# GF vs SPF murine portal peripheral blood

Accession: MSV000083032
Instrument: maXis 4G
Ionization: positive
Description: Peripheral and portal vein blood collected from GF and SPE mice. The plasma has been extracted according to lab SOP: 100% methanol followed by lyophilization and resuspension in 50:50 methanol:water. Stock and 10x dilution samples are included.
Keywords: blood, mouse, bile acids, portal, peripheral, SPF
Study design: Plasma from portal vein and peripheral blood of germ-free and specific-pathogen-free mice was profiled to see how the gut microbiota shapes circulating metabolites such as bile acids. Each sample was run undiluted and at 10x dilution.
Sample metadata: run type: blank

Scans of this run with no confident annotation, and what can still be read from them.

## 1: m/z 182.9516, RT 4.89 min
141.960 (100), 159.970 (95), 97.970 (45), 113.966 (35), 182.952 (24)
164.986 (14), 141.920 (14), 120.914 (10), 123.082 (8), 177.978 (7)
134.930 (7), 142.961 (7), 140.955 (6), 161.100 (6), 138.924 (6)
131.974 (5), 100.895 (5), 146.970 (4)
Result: Reads as inorganic or metal-containing ion. Estimated probability 0.80.

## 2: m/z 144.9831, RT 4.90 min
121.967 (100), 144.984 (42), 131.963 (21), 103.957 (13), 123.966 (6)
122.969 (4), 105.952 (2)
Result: Likely chromium adduct ion: CrC2H7NO3+. This scan alone may not settle the call. Estimated probability 0.84.

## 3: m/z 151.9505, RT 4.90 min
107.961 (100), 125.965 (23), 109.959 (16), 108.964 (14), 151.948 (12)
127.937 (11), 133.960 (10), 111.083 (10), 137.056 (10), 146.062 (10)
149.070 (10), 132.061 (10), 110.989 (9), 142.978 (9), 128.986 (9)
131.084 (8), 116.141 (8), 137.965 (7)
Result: Reads as inorganic or metal-containing ion. Estimated probability 0.65.

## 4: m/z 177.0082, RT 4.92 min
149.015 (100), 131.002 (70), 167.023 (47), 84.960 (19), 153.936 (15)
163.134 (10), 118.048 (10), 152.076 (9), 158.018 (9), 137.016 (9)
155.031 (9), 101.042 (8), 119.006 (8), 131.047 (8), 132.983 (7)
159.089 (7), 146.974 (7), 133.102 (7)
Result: Neutral losses: CO to 149.015, CH2O2 to 131.002.

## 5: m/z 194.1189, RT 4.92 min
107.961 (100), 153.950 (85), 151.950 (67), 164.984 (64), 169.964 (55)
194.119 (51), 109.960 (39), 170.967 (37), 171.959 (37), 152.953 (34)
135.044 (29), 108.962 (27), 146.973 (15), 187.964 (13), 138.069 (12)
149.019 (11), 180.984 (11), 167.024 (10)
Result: Reads as inorganic or metal-containing ion. Estimated probability 0.80.

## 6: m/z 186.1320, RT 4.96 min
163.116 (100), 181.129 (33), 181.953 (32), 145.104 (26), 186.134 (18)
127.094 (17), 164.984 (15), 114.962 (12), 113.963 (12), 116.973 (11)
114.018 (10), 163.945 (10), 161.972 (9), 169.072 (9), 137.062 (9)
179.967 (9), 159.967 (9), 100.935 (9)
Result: Not annotated.

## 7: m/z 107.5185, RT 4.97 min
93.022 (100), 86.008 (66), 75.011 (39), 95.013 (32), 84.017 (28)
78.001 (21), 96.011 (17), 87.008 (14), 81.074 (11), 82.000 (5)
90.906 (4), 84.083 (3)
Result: Not annotated.

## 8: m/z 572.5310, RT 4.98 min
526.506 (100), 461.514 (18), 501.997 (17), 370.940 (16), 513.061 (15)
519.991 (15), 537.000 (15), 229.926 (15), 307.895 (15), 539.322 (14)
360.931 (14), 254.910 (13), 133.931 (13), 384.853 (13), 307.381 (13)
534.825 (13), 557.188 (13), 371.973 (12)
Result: Reads as inorganic or metal-containing ion. Estimated probability 0.65.

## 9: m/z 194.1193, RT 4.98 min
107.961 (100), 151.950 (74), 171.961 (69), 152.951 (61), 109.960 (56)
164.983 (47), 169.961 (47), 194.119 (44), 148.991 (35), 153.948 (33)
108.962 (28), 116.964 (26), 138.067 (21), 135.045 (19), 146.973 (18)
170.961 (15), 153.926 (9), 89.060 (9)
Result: Reads as inorganic or metal-containing ion. Estimated probability 0.80.

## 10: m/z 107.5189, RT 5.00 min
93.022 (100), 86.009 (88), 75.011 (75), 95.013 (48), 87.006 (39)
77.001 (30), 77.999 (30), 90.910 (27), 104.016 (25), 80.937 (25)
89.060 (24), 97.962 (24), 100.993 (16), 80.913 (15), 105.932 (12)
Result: Unknown.

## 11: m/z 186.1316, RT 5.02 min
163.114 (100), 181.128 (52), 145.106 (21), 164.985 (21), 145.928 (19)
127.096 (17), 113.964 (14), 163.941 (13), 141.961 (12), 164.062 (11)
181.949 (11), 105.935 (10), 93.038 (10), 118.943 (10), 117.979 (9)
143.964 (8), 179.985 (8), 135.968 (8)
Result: Unknown.

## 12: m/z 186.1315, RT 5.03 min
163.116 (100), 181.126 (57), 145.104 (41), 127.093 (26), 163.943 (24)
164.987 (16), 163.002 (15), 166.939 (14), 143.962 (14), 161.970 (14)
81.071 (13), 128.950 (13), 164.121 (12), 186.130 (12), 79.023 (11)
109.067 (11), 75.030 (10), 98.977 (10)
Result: No confident match or formula.

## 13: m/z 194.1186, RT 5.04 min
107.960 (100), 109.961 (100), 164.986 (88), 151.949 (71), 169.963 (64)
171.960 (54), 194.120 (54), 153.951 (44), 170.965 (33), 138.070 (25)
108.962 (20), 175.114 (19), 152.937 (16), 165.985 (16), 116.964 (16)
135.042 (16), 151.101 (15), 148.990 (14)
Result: Reads as inorganic or metal-containing ion. Estimated probability 0.80.

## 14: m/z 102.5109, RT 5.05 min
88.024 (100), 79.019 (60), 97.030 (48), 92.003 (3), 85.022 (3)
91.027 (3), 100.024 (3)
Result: No annotation.

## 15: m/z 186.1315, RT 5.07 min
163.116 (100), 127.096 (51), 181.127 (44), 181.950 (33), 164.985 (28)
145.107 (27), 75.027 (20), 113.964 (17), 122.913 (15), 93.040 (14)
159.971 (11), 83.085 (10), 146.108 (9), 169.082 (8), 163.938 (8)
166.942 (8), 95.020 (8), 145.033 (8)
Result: Not annotated.
